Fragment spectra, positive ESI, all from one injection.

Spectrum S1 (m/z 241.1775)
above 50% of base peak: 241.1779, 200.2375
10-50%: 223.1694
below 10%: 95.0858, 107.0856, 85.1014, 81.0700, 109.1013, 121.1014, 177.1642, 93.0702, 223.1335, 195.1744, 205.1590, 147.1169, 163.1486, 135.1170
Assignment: Ion formula C12H26NaO3+; adduct and structure open. This ion alone may not settle the call. It comes off at 9.4 min.

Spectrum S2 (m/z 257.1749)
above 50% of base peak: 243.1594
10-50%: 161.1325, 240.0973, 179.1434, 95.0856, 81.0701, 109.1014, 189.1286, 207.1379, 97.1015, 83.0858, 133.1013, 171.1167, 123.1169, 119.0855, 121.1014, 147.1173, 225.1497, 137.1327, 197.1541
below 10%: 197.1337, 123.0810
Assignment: Precursor loses CH4O to 225.1497, C2H4O2 to 197.1541. A weak lead: FA 13:2;O2 methyl ester, C14H24O4, [M+H]+. (p = 0.54). It comes off at 9.6 min.

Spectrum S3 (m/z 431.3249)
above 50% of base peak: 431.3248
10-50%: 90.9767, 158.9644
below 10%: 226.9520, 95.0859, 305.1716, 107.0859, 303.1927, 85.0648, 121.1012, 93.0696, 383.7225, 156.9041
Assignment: Low-mass fragments fit 121.1012 C9H13+, 107.0859 C8H11+, 95.0859 C7H11+, 93.0696 C7H9+, 85.0648 C5H9O+. It comes off at 9.8 min.

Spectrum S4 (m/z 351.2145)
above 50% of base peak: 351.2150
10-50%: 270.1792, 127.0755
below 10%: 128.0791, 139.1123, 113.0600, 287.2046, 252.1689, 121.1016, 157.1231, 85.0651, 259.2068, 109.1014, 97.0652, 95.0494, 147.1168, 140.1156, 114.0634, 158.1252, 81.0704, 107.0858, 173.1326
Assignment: Ion formula probably C18H32NaO5+. The call may need more than this one scan. (p = 0.63). It comes off at 9.4 min.

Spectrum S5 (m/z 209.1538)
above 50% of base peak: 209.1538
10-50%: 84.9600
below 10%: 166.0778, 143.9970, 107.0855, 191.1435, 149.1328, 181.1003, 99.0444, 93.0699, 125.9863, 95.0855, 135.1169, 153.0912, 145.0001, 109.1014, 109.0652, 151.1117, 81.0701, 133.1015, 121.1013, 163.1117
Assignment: Precursor loses H2O to 191.1435, C2H6O to 163.1117, C4H8 to 153.0912, C2H4O2 to 149.1328. Ion formula C13H21O2+; adduct and structure open. (p = 1.00). It comes off at 9.1 min.

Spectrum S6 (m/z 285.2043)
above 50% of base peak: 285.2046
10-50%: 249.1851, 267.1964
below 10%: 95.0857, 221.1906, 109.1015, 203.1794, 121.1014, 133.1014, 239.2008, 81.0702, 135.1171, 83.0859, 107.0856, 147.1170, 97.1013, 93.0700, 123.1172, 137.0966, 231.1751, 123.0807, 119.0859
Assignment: Ion formula C14H30NaO4+; adduct and structure open. This ion alone may not settle the call. It comes off at 9.5 min.

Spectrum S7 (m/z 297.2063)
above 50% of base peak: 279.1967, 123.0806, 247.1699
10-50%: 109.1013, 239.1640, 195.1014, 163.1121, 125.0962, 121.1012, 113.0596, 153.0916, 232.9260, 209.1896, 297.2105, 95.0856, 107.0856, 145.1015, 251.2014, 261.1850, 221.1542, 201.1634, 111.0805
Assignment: Precursor loses H2O to 279.1967, 2 H2O to 261.1850, CH2O2 to 251.2014. Ion formula C17H29O4+; adduct and structure open. A better scan would help confirm this. (p = 0.92). It comes off at 9.1 min.

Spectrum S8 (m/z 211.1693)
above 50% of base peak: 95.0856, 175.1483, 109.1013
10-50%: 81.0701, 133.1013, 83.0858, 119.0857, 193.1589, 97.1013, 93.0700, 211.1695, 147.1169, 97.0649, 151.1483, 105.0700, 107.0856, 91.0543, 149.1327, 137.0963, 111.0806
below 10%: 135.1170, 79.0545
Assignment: Precursor loses H2O to 193.1589, 2 H2O to 175.1483, C2H4O2 to 151.1483. Probably FA 13:1;O, C13H24O3, as [M+H-H2O]+. (p = 0.72). It comes off at 9.4 min.

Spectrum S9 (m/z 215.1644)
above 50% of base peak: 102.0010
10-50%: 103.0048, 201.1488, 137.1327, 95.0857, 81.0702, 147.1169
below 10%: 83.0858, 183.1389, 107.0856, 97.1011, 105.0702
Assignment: Ion C12H23O3+, likely [M+H]+ of C12H22O3; structure open. It comes off at 9.4 min.

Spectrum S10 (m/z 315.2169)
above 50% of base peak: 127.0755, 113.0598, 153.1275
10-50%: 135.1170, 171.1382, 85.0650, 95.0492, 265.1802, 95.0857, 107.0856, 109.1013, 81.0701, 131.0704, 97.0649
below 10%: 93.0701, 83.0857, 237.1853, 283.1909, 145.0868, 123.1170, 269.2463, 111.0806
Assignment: Ion C17H31O5+, likely [M+H]+ of C17H30O5; structure open. (p = 0.71). It comes off at 9.8 min.

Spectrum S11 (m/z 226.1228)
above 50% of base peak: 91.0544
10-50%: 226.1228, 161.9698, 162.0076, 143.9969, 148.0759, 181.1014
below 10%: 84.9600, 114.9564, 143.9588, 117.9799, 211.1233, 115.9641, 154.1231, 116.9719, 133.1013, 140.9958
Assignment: Precursor loses CH3NO to 181.1014, C6H6 to 148.0759. Peaks explained: 181.1014 C14H13+, 148.0759 C9H10NO+, 91.0544 C7H7+. Ion C15H16NO+, likely [M+H]+ of C15H15NO; structure open. (p = 0.78). It comes off at 9.0 min.
Candidates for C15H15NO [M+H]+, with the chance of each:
0.35 N-Benzyl-2-phenylacetamide, O=C(Cc1ccccc1)NCc1ccccc1
0.04 N,N-dibenzylformamide, O=CN(Cc1ccccc1)Cc1ccccc1
0.61 something else

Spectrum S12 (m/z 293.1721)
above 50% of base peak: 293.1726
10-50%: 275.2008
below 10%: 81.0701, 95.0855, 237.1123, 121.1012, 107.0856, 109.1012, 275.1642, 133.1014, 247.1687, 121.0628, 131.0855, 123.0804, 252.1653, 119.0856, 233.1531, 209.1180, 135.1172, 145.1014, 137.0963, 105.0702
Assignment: Ion formula probably C15H26NaO4+. This ion alone may not settle the call. (p = 0.74). It comes off at 9.2 min.

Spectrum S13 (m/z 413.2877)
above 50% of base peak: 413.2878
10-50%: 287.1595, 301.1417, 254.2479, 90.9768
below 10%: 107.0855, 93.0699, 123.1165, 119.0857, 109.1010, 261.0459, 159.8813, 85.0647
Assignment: Low-mass fragments fit 119.0857 C9H11+, 109.1010 C8H13+, 107.0855 C8H11+, 93.0699 C7H9+, 85.0647 C5H9O+. It comes off at 9.7 min.

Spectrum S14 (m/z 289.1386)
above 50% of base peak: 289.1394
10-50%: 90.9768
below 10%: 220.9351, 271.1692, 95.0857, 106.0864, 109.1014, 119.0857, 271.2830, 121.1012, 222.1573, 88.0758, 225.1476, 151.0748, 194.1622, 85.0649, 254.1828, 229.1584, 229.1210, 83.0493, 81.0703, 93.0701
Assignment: Low-mass fragments fit 121.1012 C9H13+, 119.0857 C9H11+, 109.1014 C8H13+, 106.0864 C4H12NO2+, 95.0857 C7H11+. It comes off at 9.6 min.

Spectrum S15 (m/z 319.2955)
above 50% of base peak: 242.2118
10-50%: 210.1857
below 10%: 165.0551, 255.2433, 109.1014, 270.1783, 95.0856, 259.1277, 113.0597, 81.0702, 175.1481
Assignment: Ion formula probably C17H39N2O3+. This ion alone may not settle the call. (p = 0.70). It comes off at 9.4 min.

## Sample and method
Source given for the study: environmental samples
Acquired on: Q Exactive
Setting: pier surface seawater
Material: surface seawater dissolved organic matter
Extract: solid phase extraction (PPL)
Study: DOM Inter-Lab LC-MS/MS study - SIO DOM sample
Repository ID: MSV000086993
